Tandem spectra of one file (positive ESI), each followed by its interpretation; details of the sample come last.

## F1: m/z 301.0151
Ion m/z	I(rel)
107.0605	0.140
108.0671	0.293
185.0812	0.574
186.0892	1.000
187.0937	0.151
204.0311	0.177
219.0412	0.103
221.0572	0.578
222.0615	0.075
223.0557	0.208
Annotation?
Precursor loses SO3 to 221.0572. Tentative formulas, best first: C10H10ClN4O3S+ (70% of fragment height). Retention time: 47 s.

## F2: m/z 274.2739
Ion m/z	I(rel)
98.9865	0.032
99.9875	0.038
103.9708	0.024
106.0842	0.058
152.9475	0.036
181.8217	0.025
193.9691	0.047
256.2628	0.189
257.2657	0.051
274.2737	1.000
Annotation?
The ion is C16H36NO2+. Retention time: 424 s.

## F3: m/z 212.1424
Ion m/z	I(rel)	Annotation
105.0721	0.109
120.0801	1.000	C8H10N+ (C7H8 lost)
121.0906	0.114
131.9263	0.120
135.1080	0.147
153.0708	0.191	C12H9+ (C3H9N lost)
168.0792	0.130	C12H10N+ (C3H8 lost)
169.0906	0.200
170.0938	0.129
212.1422	0.260	precursor
Identity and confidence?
Likely formula C15H17N ([M+H]+, ion C15H18N+). Estimated probability 0.89. Retention time: 599 s.

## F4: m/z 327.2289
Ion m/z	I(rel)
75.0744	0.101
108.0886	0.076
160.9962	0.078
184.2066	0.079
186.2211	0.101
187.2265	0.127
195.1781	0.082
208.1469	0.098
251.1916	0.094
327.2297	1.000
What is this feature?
Best ion formula, uncertain: C20H32NaO2+. This scan alone may not settle the call. Retention time: 626 s.

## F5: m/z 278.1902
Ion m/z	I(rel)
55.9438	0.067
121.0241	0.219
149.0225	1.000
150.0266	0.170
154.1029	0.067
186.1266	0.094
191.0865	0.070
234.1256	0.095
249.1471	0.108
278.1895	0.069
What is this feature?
Best ion formula, uncertain: C20H24N+. This scan alone may not settle the call. Some main peaks are unassigned, so the spectrum may be mixed. Retention time: 632 s.

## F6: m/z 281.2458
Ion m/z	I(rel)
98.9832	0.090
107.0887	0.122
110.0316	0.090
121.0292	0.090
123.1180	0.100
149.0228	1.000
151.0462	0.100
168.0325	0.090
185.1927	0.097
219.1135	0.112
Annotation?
The ion is C18H33O2+. This scan alone may not settle the call. Some main peaks are unassigned, so the spectrum may be mixed. Retention time: 636 s.

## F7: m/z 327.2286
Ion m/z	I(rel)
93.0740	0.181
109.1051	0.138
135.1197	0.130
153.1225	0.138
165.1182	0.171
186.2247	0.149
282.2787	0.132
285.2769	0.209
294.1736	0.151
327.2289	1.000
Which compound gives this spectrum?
Best ion formula, uncertain: C20H32NaO2+. This scan alone may not settle the call. Some main peaks are unassigned, so the spectrum may be mixed. Retention time: 684 s.

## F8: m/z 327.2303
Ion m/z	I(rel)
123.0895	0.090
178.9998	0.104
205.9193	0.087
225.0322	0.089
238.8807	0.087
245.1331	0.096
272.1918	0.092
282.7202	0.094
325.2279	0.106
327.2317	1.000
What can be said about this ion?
Best ion formula, uncertain: C20H32NaO2+. This scan alone may not settle the call. Retention time: 711 s.

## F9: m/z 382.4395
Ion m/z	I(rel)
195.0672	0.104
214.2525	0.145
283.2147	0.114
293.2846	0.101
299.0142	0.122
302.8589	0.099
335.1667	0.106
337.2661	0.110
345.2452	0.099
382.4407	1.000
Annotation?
Best ion formula, uncertain: C26H56N+. Retention time: 729 s.

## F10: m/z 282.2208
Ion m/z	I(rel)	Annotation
106.0645	0.114	C7H8N+ (C13H20 lost)
107.0876	0.057
134.0965	0.921	C9H12N+ (C11H16 lost)
135.0982	0.099
149.0222	0.076
192.8703	0.072
210.1267	0.148	C15H16N+ (C5H12 lost)
211.1342	0.165
212.1408	0.111
282.2211	1.000	precursor
What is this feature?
Tentatively DBDPA, CC(C)(C)c1ccc(Nc2ccc(C(C)(C)C)cc2)cc1 or a related isomer (C20H27N, [M+H]+). Estimated probability 0.65. Retention time: 732 s.
Candidates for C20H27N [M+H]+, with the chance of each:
DBDPA, CC(C)(C)c1ccc(Nc2ccc(C(C)(C)C)cc2)cc1: 0.43
N-phenyl-4-(2,4,4-trimethylpentan-2-yl)aniline, CC(C)(C)CC(C)(C)c1ccc(Nc2ccccc2)cc1: 0.19
something else: 0.38

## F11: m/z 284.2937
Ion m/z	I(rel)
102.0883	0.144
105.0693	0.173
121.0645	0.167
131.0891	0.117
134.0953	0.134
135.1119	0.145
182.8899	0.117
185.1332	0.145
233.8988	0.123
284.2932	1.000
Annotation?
Best ion formula, uncertain: C18H38NO+. Some main peaks are unassigned, so the spectrum may be mixed. Retention time: 752 s.

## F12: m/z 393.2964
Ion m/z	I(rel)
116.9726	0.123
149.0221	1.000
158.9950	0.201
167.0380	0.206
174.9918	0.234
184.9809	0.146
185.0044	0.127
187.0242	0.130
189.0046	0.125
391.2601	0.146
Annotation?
Not annotated. Retention time: 753 s.

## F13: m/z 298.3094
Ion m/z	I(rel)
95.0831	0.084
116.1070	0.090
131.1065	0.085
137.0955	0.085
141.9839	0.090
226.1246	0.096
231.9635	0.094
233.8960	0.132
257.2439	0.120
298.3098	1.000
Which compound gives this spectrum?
Best ion formula, uncertain: C19H40NO+. Retention time: 769 s.

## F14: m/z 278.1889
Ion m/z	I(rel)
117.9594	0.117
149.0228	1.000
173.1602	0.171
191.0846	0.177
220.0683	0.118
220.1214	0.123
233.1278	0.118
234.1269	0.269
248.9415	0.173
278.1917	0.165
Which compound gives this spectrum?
Best ion formula, uncertain: C20H24N+. This scan alone may not settle the call. Some main peaks are unassigned, so the spectrum may be mixed. Retention time: 780 s.

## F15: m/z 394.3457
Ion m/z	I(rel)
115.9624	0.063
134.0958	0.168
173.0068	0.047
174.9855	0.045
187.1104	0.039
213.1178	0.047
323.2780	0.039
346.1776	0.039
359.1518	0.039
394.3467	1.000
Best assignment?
Small ions: 134.0958 C9H12N+. Retention time: 788 s.

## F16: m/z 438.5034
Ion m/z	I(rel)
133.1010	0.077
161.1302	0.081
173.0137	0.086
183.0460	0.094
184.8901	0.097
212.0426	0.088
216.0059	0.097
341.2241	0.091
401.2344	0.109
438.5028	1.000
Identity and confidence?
Best ion formula, uncertain: C30H64N+. This scan alone may not settle the call. Retention time: 802 s.

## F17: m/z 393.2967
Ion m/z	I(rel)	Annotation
105.8786	0.027
149.0236	1.000	C8H5O3+
150.0250	0.186
167.0329	0.053	C8H7O4+
173.0092	0.035
174.9911	0.037
187.0284	0.028
199.0267	0.038
350.2310	0.034
393.2936	0.050
Annotation?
Best ion formula, uncertain: C24H41O4+. This scan alone may not settle the call. Estimated probability 0.70. Retention time: 808 s.

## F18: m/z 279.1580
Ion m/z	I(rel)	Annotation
134.0936	0.149
149.0219	1.000	C8H5O3+ (C8H18O lost)
150.0231	0.115
155.0848	0.109
163.1144	0.092
184.0775	0.092
186.1256	0.095
201.1488	0.097
234.1296	0.270
277.1794	0.156
What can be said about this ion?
Likely formula C16H22O4 ([M+H]+, ion C16H23O4+). Estimated probability 0.82. Retention time: 808 s.

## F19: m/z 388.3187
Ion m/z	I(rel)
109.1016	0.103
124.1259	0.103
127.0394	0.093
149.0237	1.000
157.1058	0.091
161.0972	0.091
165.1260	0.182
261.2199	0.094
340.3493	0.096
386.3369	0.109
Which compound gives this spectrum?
Best ion formula, uncertain: C25H42NO2+. This scan alone may not settle the call. Some main peaks are unassigned, so the spectrum may be mixed. Retention time: 811 s.

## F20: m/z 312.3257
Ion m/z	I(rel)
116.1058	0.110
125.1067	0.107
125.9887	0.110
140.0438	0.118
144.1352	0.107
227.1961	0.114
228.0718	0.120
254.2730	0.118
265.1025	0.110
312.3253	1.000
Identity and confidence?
Best ion formula, uncertain: C20H42NO+. Retention time: 812 s.

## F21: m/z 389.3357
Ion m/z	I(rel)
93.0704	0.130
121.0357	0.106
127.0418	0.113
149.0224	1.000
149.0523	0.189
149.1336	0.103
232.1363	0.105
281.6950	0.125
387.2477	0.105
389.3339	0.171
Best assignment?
Small ions: 93.0704 C7H9+. Retention time: 813 s.

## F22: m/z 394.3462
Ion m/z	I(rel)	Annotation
134.0958	0.224	C9H12N+
135.0994	0.021
141.0152	0.019
150.0286	0.026
158.9961	0.025
174.9894	0.017
322.2532	0.038	C23H32N+ (C5H12 lost)
323.2589	0.041
336.2682	0.018	C24H34N+ (C4H10 lost)
394.3470	1.000	precursor
Best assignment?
Tentatively DODPA, CC(C)(C)CC(C)(C)c1ccc(Nc2ccc(C(C)(C)CC(C)(C)C)cc2)cc1 (C28H43N, [M+H]+). Estimated probability 0.60. Retention time: 817 s.
Candidates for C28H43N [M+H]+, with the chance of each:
DODPA, CC(C)(C)CC(C)(C)c1ccc(Nc2ccc(C(C)(C)CC(C)(C)C)cc2)cc1: 0.60
CCC(C)CC(C)(C)c1ccc(Nc2ccc(C(C)(C)CC(C)(C)C)cc2)cc1: 0.06
something else: 0.34

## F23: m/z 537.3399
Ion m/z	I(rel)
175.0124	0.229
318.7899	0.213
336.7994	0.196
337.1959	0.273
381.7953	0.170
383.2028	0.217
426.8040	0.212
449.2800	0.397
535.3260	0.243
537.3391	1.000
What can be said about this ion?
Best ion formula, uncertain: C28H50NaO8+. Some main peaks are unassigned, so the spectrum may be mixed. Retention time: 823 s.

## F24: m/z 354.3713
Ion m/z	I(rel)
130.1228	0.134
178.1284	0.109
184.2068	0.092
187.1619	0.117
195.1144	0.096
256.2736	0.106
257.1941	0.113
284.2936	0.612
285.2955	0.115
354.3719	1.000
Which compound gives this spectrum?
The ion is C23H48NO+. This scan alone may not settle the call. Retention time: 826 s.

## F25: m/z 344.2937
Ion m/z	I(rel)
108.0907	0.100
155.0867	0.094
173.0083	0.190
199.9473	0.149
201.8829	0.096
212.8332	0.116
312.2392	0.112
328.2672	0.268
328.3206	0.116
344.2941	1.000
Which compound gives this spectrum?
Best ion formula, uncertain: C23H38NO+. This scan alone may not settle the call. Retention time: 832 s.

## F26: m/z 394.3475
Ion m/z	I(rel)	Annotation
106.0658	0.006	C7H8N+
134.0967	0.136	C9H12N+
135.0998	0.018
322.2521	0.036	C23H32N+ (C5H12 lost)
323.2599	0.042
324.2635	0.006
394.3479	1.000	precursor
What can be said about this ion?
[M+H]+ of C28H43N, probably DODPA, CC(C)(C)CC(C)(C)c1ccc(Nc2ccc(C(C)(C)CC(C)(C)C)cc2)cc1. Estimated probability 0.71. Retention time: 846 s.
Candidates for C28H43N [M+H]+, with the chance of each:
DODPA, CC(C)(C)CC(C)(C)c1ccc(Nc2ccc(C(C)(C)CC(C)(C)C)cc2)cc1: 0.71
CCCCCC(C)(C)c1ccc(Nc2ccc(C(C)(C)CCCCC)cc2)cc1: 0.12
CCC(C)(C)C(C)(C)c1ccc(Nc2ccc(C(C)(C)C(C)(C)CC)cc2)cc1: 0.04
something else: 0.13

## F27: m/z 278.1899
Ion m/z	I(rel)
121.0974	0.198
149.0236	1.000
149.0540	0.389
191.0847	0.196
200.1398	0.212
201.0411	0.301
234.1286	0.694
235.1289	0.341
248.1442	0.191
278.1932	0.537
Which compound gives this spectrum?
Not annotated. Retention time: 852 s.

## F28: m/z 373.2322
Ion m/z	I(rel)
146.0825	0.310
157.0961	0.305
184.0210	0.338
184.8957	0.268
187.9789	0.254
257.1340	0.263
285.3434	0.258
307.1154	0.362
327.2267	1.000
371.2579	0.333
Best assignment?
Precursor loses CH2O2 to 327.2267. Retention time: 863 s.

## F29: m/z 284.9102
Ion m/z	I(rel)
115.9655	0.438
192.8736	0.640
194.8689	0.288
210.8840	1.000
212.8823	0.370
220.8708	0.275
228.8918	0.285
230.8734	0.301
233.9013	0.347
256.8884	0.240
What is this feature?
Reads as inorganic or metal-containing ion. This scan alone may not settle the call. Estimated probability 0.78. Retention time: 873 s.

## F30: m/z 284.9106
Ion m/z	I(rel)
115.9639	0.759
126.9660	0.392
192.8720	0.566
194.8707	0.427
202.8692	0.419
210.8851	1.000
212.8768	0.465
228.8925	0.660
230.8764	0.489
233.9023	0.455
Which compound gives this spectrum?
Reads as inorganic or metal-containing ion. Estimated probability 0.80. Retention time: 940 s.

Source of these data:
MS platform: maXis
Run details: a blank or control run
Method: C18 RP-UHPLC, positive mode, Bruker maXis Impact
Material: stool
Dataset: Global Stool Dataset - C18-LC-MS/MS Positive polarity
